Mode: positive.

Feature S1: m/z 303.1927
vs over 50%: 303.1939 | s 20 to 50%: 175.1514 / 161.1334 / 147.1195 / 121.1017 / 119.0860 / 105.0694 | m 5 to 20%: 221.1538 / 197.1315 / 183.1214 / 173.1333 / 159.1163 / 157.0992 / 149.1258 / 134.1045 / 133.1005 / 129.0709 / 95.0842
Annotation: Low-mass fragments fit 173.1333 C13H17+, 161.1334 C12H17+, 121.1017 C9H13+, 119.0860 C9H11+. Retention 416 s.

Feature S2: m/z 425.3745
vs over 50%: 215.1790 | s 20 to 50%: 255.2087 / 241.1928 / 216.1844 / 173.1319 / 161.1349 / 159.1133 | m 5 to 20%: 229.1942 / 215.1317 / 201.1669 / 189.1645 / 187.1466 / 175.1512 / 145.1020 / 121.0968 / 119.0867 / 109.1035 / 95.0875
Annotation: The ion is C30H49O+. This scan alone may not settle the call. Estimated probability 0.98. Retention 422 s.
Peaks: 255.2087 C19H27+ | 241.1928 C18H25+ | 229.1942 C17H25+ | 215.1790 C16H23+ | 189.1645 C14H21+ | 187.1466 C14H19+ | 173.1319 C13H17+ | 145.1020 C11H13+ | 119.0867 C9H11+

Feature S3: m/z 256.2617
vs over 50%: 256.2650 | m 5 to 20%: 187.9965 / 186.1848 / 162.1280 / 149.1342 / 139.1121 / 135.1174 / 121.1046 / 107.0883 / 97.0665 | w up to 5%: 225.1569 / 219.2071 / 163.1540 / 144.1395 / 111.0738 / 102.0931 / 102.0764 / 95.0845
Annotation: The ion is C16H34NO+. This scan alone may not settle the call. Retention 424 s.

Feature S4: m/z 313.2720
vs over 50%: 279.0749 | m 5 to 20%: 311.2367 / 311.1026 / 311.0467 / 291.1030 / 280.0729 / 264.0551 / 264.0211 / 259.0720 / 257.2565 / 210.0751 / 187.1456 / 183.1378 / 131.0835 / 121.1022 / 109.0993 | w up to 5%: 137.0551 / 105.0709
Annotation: The ion is C19H37O3+. This scan alone may not settle the call. Some main peaks are unassigned, so the spectrum may be mixed. Retention 430 s.

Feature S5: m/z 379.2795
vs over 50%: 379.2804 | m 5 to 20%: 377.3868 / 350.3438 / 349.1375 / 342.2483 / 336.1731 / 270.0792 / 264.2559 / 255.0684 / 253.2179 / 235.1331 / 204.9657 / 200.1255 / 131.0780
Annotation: The ion is C21H40NaO4+. Another ion of the same compound would help confirm this. Retention 437 s.

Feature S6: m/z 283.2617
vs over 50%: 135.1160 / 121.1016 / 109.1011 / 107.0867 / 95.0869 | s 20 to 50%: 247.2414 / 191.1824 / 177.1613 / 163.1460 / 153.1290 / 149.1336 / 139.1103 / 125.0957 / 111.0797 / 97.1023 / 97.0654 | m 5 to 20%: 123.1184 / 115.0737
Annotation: Ion C18H35O2+, likely [M+H]+ of C18H34O2; structure open. Estimated probability 0.85. Retention 459 s.
Peaks: 247.2414 C18H31+ (loss of 2 H2O) | 153.1290 C10H17O+ | 149.1336 C11H17+ | 139.1103 C9H15O+ | 135.1160 C10H15+ | 125.0957 C8H13O+ | 123.1184 C9H15+ | 121.1016 C9H13+ | 111.0797 C7H11O+ | 109.1011 C8H13+ | 107.0867 C8H11+ | 97.1023 C7H13+ | 97.0654 C6H9O+ | 95.0869 C7H11+

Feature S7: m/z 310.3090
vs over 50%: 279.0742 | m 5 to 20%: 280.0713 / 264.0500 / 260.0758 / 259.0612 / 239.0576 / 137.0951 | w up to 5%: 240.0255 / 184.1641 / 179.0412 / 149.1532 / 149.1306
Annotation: Tentative composition C20H40NO+. This scan alone may not settle the call. Some main peaks are unassigned, so the spectrum may be mixed. Retention 468 s.

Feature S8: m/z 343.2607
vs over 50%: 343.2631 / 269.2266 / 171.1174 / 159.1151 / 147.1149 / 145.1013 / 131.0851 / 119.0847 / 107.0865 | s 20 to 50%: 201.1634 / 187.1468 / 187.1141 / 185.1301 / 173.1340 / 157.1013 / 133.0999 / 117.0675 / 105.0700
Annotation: A weak lead: FA 22:6 methyl ester, C23H34O2, [M+H]+. Estimated probability 0.68. Retention 474 s.
Peaks: 343.2631 C23H35O2+ precursor | 269.2266 C20H29+ (loss of C3H6O2) | 201.1634 C15H21+ | 187.1468 C14H19+ | 173.1340 C13H17+ | 171.1174 C13H15+ | 157.1013 C12H13+ | 145.1013 C11H13+ | 133.0999 C10H13+ | 131.0851 C10H11+ | 119.0847 C9H11+ | 107.0865 C8H11+ | 105.0700 C8H9+

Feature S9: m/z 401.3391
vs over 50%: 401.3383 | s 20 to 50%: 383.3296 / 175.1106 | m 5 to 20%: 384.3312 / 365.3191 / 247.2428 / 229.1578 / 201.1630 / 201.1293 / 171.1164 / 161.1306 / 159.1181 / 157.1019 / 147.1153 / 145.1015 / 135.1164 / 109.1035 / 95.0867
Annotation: Ion C27H45O2+, likely [M+H]+ of C27H44O2; structure open. Likely class: Steroids and steroid derivatives. Estimated probability 0.84. Retention 483 s.
Chance of each structure for C27H44O2 [M+H]+: 7-Oxocholesterol, CC(C)CCCC(C)C1CCC2C3C(=O)C=C4CC(O)CCC4(C)C3CCC12C (48%) | Cholesta-5,7-diene-1,3-diol, CC(C)CCCC(C)C1CCC2C3=CC=C4CC(O)CC(O)C4(C)C3CCC21C (10%) | CC(C)CCCC(C)C1CCC2C3C(C=O)=C4CC(O)CCC4(C)C3CCC12C (5%) | alfacalcidol, C=C1C(=CC=C2CCCC3(C)C2CCC3C(C)CCCC(C)C)CC(O)CC1O (4%) | something else (33%)
Peaks: 401.3383 C27H45O2+ precursor | 383.3296 C27H43O+ (loss of H2O) | 365.3191 C27H41+ (loss of 2 H2O) | 247.2428 C18H31+ | 229.1578 C16H21O+ | 201.1630 C15H21+ | 201.1293 C14H17O+ | 175.1106 C12H15O+ | 171.1164 C13H15+ | 159.1181 C12H15+ | 157.1019 C12H13+ | 145.1015 C11H13+ | 135.1164 C10H15+ | 95.0867 C7H11+

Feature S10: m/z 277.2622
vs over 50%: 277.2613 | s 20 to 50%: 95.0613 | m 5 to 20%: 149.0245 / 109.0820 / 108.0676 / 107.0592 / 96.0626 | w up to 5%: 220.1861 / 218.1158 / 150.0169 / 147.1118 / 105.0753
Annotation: Low-mass fragments fit 95.0613 C5H7N2+. Retention 487 s.

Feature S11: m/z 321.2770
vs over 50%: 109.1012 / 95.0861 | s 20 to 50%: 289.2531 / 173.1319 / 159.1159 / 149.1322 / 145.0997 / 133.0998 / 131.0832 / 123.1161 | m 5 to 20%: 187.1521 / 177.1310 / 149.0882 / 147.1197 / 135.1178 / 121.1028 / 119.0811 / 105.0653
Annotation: Tentative composition C21H37O2+. Estimated probability 0.84. Retention 492 s.
Chance of each structure for C21H36O2 [M+H]+: pregnanediol, CC(O)C1CCC2C3CCC4CC(O)CCC4(C)C3CCC12C (11%) | something else (89%)
Peaks: 289.2531 C20H33O+ (loss of CH4O) | 173.1319 C13H17+ | 159.1159 C12H15+ | 149.1322 C11H17+ | 145.0997 C11H13+ | 135.1178 C10H15+ | 133.0998 C10H13+ | 123.1161 C9H15+ | 121.1028 C9H13+ | 109.1012 C8H13+ | 95.0861 C7H11+

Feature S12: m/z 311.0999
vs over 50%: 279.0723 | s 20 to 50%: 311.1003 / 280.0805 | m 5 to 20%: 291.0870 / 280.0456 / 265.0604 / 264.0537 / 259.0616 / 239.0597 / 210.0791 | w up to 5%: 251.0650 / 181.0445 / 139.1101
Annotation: [M+H]+ of C15H13F3N2O2; best candidate, uncertain: COC(=O)c1cccnc1Nc1cccc(C(F)(F)F)c1C. Estimated probability 0.53. Retention 495 s.
Chance of each structure for C15H13F3N2O2 [M+H]+: COC(=O)c1cccnc1Nc1cccc(C(F)(F)F)c1C (53%) | something else (47%)
Peaks: 311.1003 C15H14F3N2O2+ precursor | 279.0723 C14H10F3N2O+ (loss of CH4O) | 265.0604 C13H8F3N2O+ (loss of C2H6O)

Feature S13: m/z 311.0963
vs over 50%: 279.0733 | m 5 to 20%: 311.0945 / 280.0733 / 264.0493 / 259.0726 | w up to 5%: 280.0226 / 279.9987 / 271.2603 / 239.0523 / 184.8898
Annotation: [M+H]+ of C15H13F3N2O2; best candidate, uncertain: COC(=O)c1cccnc1Nc1cccc(C(F)(F)F)c1C. Estimated probability 0.54. Retention 497 s.
Chance of each structure for C15H13F3N2O2 [M+H]+: COC(=O)c1cccnc1Nc1cccc(C(F)(F)F)c1C (54%) | something else (46%)
Peaks: 279.0733 C14H10F3N2O+ (loss of CH4O)

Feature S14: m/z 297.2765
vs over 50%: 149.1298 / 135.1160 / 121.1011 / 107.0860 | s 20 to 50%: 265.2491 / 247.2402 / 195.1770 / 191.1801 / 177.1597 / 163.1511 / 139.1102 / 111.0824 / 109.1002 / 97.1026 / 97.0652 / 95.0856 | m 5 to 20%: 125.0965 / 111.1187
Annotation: A weak lead: FA 18:1 methyl ester, C19H36O2, [M+H]+. Estimated probability 0.56. Retention 503 s.
Peaks: 247.2402 C18H31+ (loss of CH6O2) | 139.1102 C9H15O+ | 135.1160 C10H15+ | 125.0965 C8H13O+ | 121.1011 C9H13+ | 109.1002 C8H13+ | 107.0860 C8H11+ | 97.1026 C7H13+ | 97.0652 C6H9O+ | 95.0856 C7H11+

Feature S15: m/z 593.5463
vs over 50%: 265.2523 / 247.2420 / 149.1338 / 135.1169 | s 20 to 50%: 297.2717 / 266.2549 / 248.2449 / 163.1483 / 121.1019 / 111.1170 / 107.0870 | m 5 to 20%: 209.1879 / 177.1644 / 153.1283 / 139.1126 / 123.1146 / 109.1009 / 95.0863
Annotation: The ion is C38H73O4+. This scan alone may not settle the call. Estimated probability 0.92. Retention 505 s.
Peaks: 265.2523 C18H33O+ | 247.2420 C18H31+ | 177.1644 C13H21+ | 163.1483 C12H19+ | 153.1283 C10H17O+ | 149.1338 C11H17+ | 139.1126 C9H15O+ | 135.1169 C10H15+ | 121.1019 C9H13+ | 111.1170 C8H15+ | 109.1009 C8H13+ | 107.0870 C8H11+ | 95.0863 C7H11+

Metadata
Source given for the study: animalia
Acquired on: maXis
Preparation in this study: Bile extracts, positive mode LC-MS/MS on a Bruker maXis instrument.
Method: positive mode LC-MS/MS, maXis
Material: bile
Dataset: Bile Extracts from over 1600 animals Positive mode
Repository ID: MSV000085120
